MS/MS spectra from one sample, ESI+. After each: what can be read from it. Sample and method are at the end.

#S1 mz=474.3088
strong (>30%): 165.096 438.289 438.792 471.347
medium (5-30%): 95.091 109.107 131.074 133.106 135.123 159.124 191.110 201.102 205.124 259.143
Neutral losses: 2 H2O to 438.289. Low-mass fragments fit 159.124 C6H15N4O+. It comes off at 7.2 min.

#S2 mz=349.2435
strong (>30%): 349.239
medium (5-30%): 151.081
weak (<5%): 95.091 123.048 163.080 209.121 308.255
Candidate ion formulas, none certain: C18H37O4S+, score 0.42. It comes off at 6.9 min.

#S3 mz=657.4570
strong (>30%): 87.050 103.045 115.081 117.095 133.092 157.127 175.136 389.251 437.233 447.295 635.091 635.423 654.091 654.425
Tentative composition C34H66NaO10+. The call may need more than this one scan. Some main peaks are unassigned, so the spectrum may be mixed. It comes off at 9.3 min.

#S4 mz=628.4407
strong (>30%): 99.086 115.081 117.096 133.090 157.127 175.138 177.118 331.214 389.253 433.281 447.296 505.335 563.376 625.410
Reads as siloxane background ion. A better scan would help confirm this. (p = 0.93). It comes off at 9.0 min.

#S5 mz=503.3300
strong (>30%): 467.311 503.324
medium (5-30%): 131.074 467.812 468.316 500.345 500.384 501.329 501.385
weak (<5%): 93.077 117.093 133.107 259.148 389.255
Neutral losses: 2 H2O to 467.311. Low-mass fragments fit 117.093 C6H13O2+. It comes off at 7.4 min.

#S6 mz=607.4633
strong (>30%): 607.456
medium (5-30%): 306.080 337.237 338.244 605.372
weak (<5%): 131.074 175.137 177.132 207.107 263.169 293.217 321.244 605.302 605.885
Tentative composition C34H64NaO7+. A better scan would help confirm this. It comes off at 7.6 min.

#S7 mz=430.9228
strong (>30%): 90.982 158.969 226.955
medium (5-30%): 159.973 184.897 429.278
Reads as inorganic or metal-containing ion. A better scan would help confirm this. (p = 0.74). It comes off at 12.2 min.

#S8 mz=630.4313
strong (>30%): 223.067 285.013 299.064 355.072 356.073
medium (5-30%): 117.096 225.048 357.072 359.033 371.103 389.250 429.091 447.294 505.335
Reads as siloxane background ion. (p = 0.95). It comes off at 9.1 min.

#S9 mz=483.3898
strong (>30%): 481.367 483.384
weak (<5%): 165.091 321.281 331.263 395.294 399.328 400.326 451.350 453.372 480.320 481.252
Candidate ion formulas, none certain: C32H51O3+, score 0.19. It comes off at 8.2 min.

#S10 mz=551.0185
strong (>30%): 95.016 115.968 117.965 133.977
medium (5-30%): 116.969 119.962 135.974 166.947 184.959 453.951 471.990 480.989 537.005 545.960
Reads as inorganic or metal-containing ion. (p = 0.80). It comes off at 12.4 min.

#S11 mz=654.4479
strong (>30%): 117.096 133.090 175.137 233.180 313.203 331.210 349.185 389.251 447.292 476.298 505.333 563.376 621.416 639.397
Not annotated. It comes off at 9.5 min.

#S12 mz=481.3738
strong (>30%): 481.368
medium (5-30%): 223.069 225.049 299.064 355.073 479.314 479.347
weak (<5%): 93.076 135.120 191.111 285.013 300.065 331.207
Reads as siloxane background ion. (p = 0.95). It comes off at 7.9 min.

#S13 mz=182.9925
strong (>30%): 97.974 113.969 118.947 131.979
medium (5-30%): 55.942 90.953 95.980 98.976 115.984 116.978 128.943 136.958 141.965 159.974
Reads as inorganic or metal-containing ion. (p = 0.80). It comes off at 12.5 min.

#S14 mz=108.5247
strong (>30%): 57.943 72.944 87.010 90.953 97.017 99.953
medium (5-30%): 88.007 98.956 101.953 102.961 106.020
Reads as inorganic or metal-containing ion. (p = 0.80). It comes off at 12.4 min.

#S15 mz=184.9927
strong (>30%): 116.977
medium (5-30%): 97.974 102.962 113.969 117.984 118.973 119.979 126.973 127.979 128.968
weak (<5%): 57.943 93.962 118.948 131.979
Reads as inorganic or metal-containing ion. (p = 0.80). It comes off at 12.4 min.

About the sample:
Organism or sample type: Mus musculus
Acquired on: impact
Study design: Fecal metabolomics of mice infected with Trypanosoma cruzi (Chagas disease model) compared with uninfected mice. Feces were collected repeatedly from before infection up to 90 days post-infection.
Health: Chagas disease (infected)
Material: feces
Treatment: Trypanosoma cruzi infection (CL+Luc)
Infection phase: post
Time: day 64 post-infection
Extract: 50% methanol
Method: LC-MS C18 positive ESI, maXis Impact
Latitude and longitude as deposited: 32.84 N, 117.26 W
